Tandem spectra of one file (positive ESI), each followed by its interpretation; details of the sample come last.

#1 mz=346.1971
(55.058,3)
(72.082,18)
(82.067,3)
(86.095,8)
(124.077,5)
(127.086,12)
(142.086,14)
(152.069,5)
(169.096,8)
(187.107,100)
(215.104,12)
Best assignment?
Tentatively Asp-Val-Leu, CC(C)CC(NC(=O)C(NC(=O)C(N)CC(=O)O)C(C)C)C(=O)O or a related isomer (C15H27N3O6, [M+H]+). Class: Polypeptides. (p = 0.50). Elutes at 5.9 min.
Fragment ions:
  72.082 C4H10N+
  124.077 C7H10NO+
  142.086 C7H12NO2+
  187.107 C8H15N2O3+
  215.104 C9H15N2O4+
Chance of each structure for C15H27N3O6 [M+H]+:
  11% Asp-Val-Leu, CC(C)CC(NC(=O)C(NC(=O)C(N)CC(=O)O)C(C)C)C(=O)O
  8% Asp-Val-Ile, CCC(C)C(NC(=O)C(NC(=O)C(N)CC(=O)O)C(C)C)C(=O)O
  81% not listed

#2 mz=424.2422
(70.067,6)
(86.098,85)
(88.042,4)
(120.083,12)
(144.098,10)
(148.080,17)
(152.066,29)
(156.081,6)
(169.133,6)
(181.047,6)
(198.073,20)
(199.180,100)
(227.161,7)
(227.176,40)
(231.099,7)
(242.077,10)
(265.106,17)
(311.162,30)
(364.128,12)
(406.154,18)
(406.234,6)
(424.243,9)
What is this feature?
By mass alone: 156.081 C11H10N+, 86.098 C5H12N+. No formula scored well. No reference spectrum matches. Elutes at 5.9 min.

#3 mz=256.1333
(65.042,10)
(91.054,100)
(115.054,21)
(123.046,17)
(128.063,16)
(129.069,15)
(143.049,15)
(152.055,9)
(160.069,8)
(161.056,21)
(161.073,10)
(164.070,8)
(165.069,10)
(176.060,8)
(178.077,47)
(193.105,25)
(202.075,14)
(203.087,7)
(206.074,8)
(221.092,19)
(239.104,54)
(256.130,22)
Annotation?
By mass alone: 115.054 C9H7+, 91.054 C7H7+. No formula scored well. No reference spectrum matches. Elutes at 6.0 min.

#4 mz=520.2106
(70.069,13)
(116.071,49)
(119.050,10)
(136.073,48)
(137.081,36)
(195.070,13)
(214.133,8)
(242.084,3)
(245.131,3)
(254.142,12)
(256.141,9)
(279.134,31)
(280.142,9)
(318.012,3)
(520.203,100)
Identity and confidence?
Ion C24H31N4O9+, likely [M+H]+ of C24H30N4O9; structure open. What was isolated is the M+1 isotope of that ion. (p = 0.84). Elutes at 5.9 min.

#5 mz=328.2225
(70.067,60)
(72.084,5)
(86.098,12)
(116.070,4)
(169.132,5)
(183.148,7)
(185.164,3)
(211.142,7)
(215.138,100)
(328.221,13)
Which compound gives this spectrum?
Best ion formula, uncertain: C16H30N3O4+. This spectrum alone may not be enough to confirm it. Elutes at 5.9 min.

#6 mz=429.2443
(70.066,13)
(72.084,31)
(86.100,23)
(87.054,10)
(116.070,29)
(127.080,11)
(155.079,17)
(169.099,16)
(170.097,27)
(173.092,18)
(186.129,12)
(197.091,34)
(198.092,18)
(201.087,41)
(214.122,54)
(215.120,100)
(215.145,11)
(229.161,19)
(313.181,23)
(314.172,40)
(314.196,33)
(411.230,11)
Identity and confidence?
By mass alone: 170.097 C12H12N+, 116.070 C5H10NO2+, 70.066 C4H8N+. No formula scored well. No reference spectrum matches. Elutes at 5.9 min.

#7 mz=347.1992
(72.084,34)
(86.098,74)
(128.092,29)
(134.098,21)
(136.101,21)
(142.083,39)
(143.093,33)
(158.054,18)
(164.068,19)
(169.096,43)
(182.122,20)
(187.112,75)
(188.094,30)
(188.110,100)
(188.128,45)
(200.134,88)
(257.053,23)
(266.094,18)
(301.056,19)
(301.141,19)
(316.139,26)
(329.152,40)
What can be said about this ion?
Best ion formula, uncertain: C15H28N3O6+. What was isolated is the M+1 isotope of that ion. Elutes at 5.9 min.

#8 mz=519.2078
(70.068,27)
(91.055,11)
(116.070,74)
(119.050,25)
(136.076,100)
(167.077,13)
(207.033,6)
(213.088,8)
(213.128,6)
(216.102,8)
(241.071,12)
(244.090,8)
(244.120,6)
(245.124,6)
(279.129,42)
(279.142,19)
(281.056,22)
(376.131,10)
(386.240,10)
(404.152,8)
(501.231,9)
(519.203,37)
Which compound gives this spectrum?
Ion C24H31N4O9+, likely [M+H]+ of C24H30N4O9; structure open. (p = 0.88). Elutes at 6.0 min.
Fragment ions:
  91.055 C7H7+
  116.070 C5H10NO2+
  119.050 C8H7O+
  136.076 C8H10NO+
  213.088 C9H13N2O4+
  213.128 C15H17O+
  216.102 C13H14NO2+
  244.120 C11H18NO5+
  245.124 C9H17N4O4+
  279.129 C9H19N4O6+
  281.056 C15H9N2O4+
  376.131 C21H18N3O4+
Chance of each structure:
  9% O=C(O)CCC(NC(=O)C1CCC(=O)N1)C(=O)NC(Cc1ccc(O)cc1)C(=O)N1CCCC1C(=O)O as [M+H]+ (in silico)
  3% NC(CCC(=O)O)C(=O)NC(CCC(=O)O)C(=O)NC(Cc1ccc(O)cc1)C(=O)N1CCCC1C(=O)O as [M+H-H2O]+ (in silico)
  88% not listed

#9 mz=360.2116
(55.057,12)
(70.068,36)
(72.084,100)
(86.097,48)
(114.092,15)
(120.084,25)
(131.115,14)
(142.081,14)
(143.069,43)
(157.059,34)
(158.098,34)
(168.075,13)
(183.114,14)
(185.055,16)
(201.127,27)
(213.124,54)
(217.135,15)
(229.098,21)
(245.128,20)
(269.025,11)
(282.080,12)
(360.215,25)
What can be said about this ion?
Best ion formula, uncertain: C16H30N3O6+. This spectrum alone may not be enough to confirm it. (p = 0.65). Elutes at 5.9 min.
Fragment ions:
  86.097 C5H12N+
  114.092 C6H12NO+
  158.098 C11H12N+
  183.114 C9H15N2O2+
  201.127 C14H17O+
  213.124 C10H17N2O3+
  217.135 C13H17N2O+
  229.098 C13H13N2O2+
  245.128 C14H17N2O2+
  360.215 C16H30N3O6+ precursor

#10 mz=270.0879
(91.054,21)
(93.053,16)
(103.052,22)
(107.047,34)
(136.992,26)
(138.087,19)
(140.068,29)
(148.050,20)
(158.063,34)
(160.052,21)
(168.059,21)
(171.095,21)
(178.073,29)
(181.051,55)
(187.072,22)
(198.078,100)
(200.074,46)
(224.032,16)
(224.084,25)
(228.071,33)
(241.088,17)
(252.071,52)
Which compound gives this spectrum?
Mass differences fit CH2O2 to 224.084. By mass alone: 91.054 C7H7+. No formula scored well. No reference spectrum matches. Elutes at 6.0 min.

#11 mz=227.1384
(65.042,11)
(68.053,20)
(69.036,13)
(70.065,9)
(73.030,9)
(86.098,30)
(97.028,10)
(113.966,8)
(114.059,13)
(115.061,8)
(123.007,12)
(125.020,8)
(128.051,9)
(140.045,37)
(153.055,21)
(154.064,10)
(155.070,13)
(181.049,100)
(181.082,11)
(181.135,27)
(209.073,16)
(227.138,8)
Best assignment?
Best ion formula, uncertain: C11H19N2O3+. This scan alone may not settle the call. Much of the strong signal is not assigned to this ion. Elutes at 5.9 min.

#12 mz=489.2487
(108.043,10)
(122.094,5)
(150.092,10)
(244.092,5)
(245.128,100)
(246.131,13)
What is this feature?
Best ion formula, uncertain: C28H33N4O4+. (p = 0.83). Elutes at 6.0 min.
Fragment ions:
  150.092 C9H12NO+
  245.128 C14H17N2O2+

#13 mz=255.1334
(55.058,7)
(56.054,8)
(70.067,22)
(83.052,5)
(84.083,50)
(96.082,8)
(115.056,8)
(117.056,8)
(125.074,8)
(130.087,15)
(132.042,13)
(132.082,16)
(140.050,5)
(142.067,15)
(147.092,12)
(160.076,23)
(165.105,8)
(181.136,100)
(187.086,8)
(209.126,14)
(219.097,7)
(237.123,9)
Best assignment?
Best ion formula, uncertain: C12H19N2O4+. Much of the strong signal is not assigned to this ion. Elutes at 5.9 min.

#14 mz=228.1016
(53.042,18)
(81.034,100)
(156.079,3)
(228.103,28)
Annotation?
Best ion formula, uncertain: C14H14NO2+. (p = 0.67). Elutes at 6.0 min.
Fragment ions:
  81.034 C5H5O+
  228.103 C14H14NO2+ precursor

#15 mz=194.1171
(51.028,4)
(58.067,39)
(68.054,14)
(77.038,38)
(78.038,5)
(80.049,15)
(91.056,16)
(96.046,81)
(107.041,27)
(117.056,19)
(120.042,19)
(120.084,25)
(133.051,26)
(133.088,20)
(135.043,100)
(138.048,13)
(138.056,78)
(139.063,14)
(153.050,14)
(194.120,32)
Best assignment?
Ion formula C11H16NO2+; adduct and structure open. This scan alone may not settle the call. Elutes at 6.0 min.

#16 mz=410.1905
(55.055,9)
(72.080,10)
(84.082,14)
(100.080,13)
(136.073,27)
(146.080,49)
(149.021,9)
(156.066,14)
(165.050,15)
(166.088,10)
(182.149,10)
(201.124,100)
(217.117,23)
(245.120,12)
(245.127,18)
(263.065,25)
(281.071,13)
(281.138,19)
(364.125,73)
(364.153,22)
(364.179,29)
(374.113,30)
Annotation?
Tentatively Asp-Ile-Tyr, CCC(C)C(NC(=O)C(N)CC(=O)O)C(=O)NC(Cc1ccc(O)cc1)C(=O)O or a related isomer (C19H27N3O7, [M+H]+). Class: Polypeptides. This scan alone may not settle the call. (p = 0.50). Elutes at 5.9 min.
Fragment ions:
  55.055 C4H7+
  72.080 C4H10N+
  136.073 C3H10N3O3+
  146.080 C6H12NO3+
  149.021 C3H5N2O5+
  156.066 C7H10NO3+
  166.088 C9H12NO2+
  201.124 C9H17N2O3+
  245.120 C15H17O3+
  263.065 C12H11N2O5+
  281.071 C16H11NO4+•
  281.138 C15H21O5+
Chance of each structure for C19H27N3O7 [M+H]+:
  26% Asp-Ile-Tyr, CCC(C)C(NC(=O)C(N)CC(=O)O)C(=O)NC(Cc1ccc(O)cc1)C(=O)O
  6% Asp-Leu-Tyr, CC(C)CC(NC(=O)C(N)CC(=O)O)C(=O)NC(Cc1ccc(O)cc1)C(=O)O
  68% not listed

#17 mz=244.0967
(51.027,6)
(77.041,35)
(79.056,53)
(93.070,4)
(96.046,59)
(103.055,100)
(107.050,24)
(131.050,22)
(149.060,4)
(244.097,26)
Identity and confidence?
Ion formula C14H14NO3+; adduct and structure open. This scan alone may not settle the call. Elutes at 6.0 min.

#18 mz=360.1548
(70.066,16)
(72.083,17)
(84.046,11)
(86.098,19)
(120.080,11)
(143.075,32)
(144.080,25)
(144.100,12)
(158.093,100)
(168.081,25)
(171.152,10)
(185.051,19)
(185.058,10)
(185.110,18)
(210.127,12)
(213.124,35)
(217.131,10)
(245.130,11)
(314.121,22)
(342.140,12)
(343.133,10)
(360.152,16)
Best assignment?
Ion C18H22N3O5+, likely [M+H]+ of C18H21N3O5; structure open. This scan alone may not settle the call. (p = 0.92). Elutes at 6.0 min.
Fragment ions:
  70.066 C4H8N+
  84.046 C4H6NO+
  120.080 C8H10N+
  158.093 C6H12N3O2+
  168.081 C12H10N+
  210.127 C15H16N+
  213.124 C10H17N2O3+
  245.130 C14H17N2O2+
  360.152 C18H22N3O5+ precursor

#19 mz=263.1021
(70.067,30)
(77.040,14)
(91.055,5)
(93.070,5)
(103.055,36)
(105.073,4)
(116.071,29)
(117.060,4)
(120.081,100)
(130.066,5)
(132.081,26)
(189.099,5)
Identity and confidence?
Best ion formula, uncertain: C13H15N2O4+. (p = 0.61). Elutes at 5.9 min.
Fragment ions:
  91.055 C7H7+
  93.070 C7H9+
  103.055 C8H7+
  116.071 C5H10NO2+
  120.081 C8H10N+
  130.066 C9H8N+
  132.081 C9H10N+
Chance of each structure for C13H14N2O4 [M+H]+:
  6% O=C(O)CC1NC(=O)C(Cc2ccccc2)NC1=O
  5% 2-(3-benzyl-2,5-dioxopiperazin-1-yl)acetic acid, O=C(O)CN1CC(=O)NC(Cc2ccccc2)C1=O
  89% not listed

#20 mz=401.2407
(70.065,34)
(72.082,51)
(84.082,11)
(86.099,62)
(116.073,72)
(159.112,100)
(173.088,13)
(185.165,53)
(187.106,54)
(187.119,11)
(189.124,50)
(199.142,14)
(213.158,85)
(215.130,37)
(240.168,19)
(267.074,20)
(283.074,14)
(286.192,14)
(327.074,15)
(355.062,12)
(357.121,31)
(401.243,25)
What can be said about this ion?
By mass alone: 84.082 C5H10N+, 70.065 C4H8N+. No formula scored well. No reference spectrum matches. Elutes at 5.9 min.

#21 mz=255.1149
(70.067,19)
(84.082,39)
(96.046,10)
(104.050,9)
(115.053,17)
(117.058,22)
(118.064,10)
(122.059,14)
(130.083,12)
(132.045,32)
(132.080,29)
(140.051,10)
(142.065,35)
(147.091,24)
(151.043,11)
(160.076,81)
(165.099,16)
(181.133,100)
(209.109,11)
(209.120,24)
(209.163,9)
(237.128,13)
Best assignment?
By mass alone: 142.065 C10H8N+, 104.050 C7H6N+, 96.046 C5H6NO+, 84.082 C5H10N+. Tentative formulas, best first: C12H19N2O2S+, score 0.38. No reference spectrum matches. Elutes at 5.9 min.

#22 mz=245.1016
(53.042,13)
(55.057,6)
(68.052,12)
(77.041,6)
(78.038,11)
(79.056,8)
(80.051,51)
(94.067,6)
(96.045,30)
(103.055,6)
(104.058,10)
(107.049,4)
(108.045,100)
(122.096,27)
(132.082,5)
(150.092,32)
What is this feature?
By mass alone: 103.055 C8H7+, 94.067 C6H8N+. No formula scored well. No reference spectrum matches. Elutes at 5.9 min.

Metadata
Source given for the study: vinegar
Mass spectrometer: Agilent 5977B,  TripleTOF5600
Sample metadata: material: commercial vinegar
Title: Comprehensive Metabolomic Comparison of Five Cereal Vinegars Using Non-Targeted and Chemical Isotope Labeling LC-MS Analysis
Tags: GC-MS, LC-MS
